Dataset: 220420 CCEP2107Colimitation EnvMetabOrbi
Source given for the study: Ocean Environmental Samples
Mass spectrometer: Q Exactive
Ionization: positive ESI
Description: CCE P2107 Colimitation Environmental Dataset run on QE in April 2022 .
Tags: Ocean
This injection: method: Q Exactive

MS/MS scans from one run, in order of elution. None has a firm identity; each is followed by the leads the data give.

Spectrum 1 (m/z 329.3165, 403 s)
data = {128.143: (11, "C8H18N+"), 142.159: (33, "C9H20N+"), 146.154: (2, "C8H20NO+"), 170.154: (29, "C10H20NO+"), 188.165: (2, "C10H22NO2+"), 191.107: 3, 233.117: 2, 294.142: 2, 312.154: 2, 329.317: (100, "precursor")}
-> C19H41N2O2+; most likely C19H40N2O2 as [M+H]+. No structure assigned. This scan alone may not settle the call.

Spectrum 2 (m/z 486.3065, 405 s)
data = {83.086: (27, "C6H11+"), 89.060: (32, "C4H9O2+"), 103.039: (7, "C4H7O3+"), 111.081: (32, "C7H11O+"), 133.086: (28, "C6H13O3+"), 141.091: (13, "C8H13O2+"), 143.107: (100, "C8H15O2+"), 155.107: (15, "C9H15O2+"), 327.201: (17, "C14H31O8+"), 454.280: (93, "C24H40NO7+ (loss of CH4O)")}
-> C25H44NO8+; most likely C25H43NO8 as [M+H]+. No structure assigned.

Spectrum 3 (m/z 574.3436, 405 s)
data = {89.060: (21, "C4H9O2+"), 101.060: (100, "C5H9O2+"), 115.076: (26, "C6H11O2+"), 117.055: (41, "C5H9O3+"), 122.097: (81, "C8H12N+"), 123.104: 18, 133.086: (13, "C6H13O3+"), 169.122: (14, "C10H17O2+"), 184.074: (11, "C9H12O4+•"), 556.365: 29}
-> Tentative composition C25H52NO13+.
Structure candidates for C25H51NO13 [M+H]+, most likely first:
- NCCOCCOCCOCCOCCOCCOCCOCCOCCOCCOCCOCCC(=O)O 0.13
- none of these 0.87

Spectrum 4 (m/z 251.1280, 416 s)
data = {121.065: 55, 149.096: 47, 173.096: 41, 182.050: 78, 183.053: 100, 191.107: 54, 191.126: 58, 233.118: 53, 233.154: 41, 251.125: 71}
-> Mass differences fit H2O to 233.118, C2H4O2 to 191.107. By mass alone: 149.096 C10H13O+, 121.065 C8H9O+.

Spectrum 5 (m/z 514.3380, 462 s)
data = {89.060: 11, 97.101: (12, "C7H13+"), 103.039: (12, "C4H7O3+"), 117.055: (11, "C5H9O3+"), 125.096: (21, "C8H13O+"), 133.086: 8, 157.123: (32, "C9H17O2+"), 236.150: (12, "C10H22NO5+"), 450.285: (8, "C25H40NO6+ (loss of C2H8O2)"), 482.312: (100, "C26H44NO7+ (loss of CH4O)")}
-> C27H48NO8+; most likely C27H47NO8 as [M+H]+. No structure assigned.

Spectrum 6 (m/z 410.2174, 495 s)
data = {297.149: (38, "C19H21O3+"), 315.159: (64, "C19H23O4+ (loss of C2H9NO3)"), 329.175: (45, "C20H25O4+ (loss of CH7NO3)"), 333.170: (38, "C19H25O5+ (loss of C2H7NO2)"), 343.154: (54, "C20H23O5+ (loss of CH9NO2)"), 347.185: (51, "C20H27O5+ (loss of CH5NO2)"), 357.168: 39, 361.165: (86, "C20H25O6+ (loss of CH7NO)"), 375.180: (90, "C21H27O6+ (loss of H2O + NH3)"), 393.191: (100, "C21H29O7+ (loss of NH3)")}
-> C21H32NO7+; most likely C21H28O7 as [M+NH4]+. No structure assigned. This scan alone may not settle the call.

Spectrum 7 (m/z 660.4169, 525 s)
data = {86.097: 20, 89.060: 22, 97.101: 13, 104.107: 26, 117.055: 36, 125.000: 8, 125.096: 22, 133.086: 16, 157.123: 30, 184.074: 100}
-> By mass alone: 157.123 C9H17O2+, 133.086 C6H13O3+, 125.096 C8H13O+, 117.055 C5H9O3+, 104.107 C5H14NO+, 97.101 C7H13+, 89.060 C4H9O2+, 86.097 C5H12N+.

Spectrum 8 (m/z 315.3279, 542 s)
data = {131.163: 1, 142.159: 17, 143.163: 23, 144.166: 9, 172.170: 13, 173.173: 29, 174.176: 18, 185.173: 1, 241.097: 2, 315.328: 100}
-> No confident match or formula.

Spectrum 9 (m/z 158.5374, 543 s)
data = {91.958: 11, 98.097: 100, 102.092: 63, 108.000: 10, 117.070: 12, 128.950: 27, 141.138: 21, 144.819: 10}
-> Unassigned.

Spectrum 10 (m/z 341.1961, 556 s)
data = {165.091: (82, "C10H13O2+"), 179.107: (35, "C11H15O2+"), 207.102: (100, "C12H15O3+"), 213.143: 38, 225.112: (69, "C12H17O4+"), 235.097: 60, 263.165: (76, "C16H23O3+ (loss of C2H6O3)"), 267.123: (76, "C14H19O5+ (loss of C4H10O)"), 309.171: 43, 323.187: 47}
-> C18H29O6+; most likely C18H28O6 as [M+H]+. No structure assigned.

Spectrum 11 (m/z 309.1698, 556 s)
data = {107.086: (81, "C8H11+"), 119.086: (83, "C9H11+"), 121.101: (78, "C9H13+"), 133.101: (81, "C10H13+"), 217.122: (90, "C14H17O2+ (loss of C3H8O3)"), 231.138: (82, "C15H19O2+ (loss of C2H6O3)"), 249.147: 84, 273.187: 81, 291.170: 74, 291.197: 100}
-> The ion is C17H25O5+.

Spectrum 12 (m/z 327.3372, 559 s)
data = {81.070: 4, 95.086: (5, "C7H11+"), 98.984: 11, 107.086: (4, "C8H11+"), 125.060: 4, 133.101: 4, 135.117: 4, 156.175: (100, "C10H22N+"), 277.181: 9, 327.337: (60, "precursor")}
-> Tentative composition C20H43N2O+. This scan alone may not settle the call.

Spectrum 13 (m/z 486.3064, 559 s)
data = {81.070: (37, "C6H9+"), 95.086: (32, "C7H11+"), 107.086: (33, "C8H11+"), 111.092: 53, 117.055: (46, "C5H9O3+"), 169.123: (33, "C10H17O2+"), 173.081: (32, "C8H13O4+"), 314.277: 100, 339.144: 35, 395.208: 54}
-> C25H44NO8+; most likely C25H40O8 as [M+NH4]+. No structure assigned. This scan alone may not settle the call.

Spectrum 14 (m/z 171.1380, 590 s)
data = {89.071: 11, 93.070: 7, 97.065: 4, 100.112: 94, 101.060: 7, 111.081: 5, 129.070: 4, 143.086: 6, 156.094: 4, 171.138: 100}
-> C10H19O2+; most likely C10H18O2 as [M+H]+. No structure assigned.

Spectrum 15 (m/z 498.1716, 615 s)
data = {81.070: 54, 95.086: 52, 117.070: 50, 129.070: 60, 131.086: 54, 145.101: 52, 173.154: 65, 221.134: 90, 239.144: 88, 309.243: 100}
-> By mass alone: 173.154 C10H21O2+, 145.101 C11H13+, 131.086 C10H11+, 129.070 C10H9+, 117.070 C9H9+, 95.086 C7H11+, 81.070 C6H9+.

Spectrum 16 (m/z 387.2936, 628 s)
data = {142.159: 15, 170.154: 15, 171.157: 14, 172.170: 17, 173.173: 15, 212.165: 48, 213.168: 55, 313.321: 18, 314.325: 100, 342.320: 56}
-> Tentative composition C21H40NO5+. The selected precursor is its M+1 isotope peak.

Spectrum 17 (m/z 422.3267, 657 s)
data = {81.070: (61, "C6H9+"), 87.044: (66, "C4H7O2+"), 89.060: 61, 95.086: (51, "C7H11+"), 103.039: (51, "C4H7O3+"), 127.112: (79, "C8H15O+"), 133.101: (58, "C10H13+"), 163.097: (91, "C7H15O4+"), 217.195: (100, "C16H25+"), 235.206: (96, "C16H27O+")}
-> C25H44NO4+; most likely C25H40O4 as [M+NH4]+. No structure assigned.
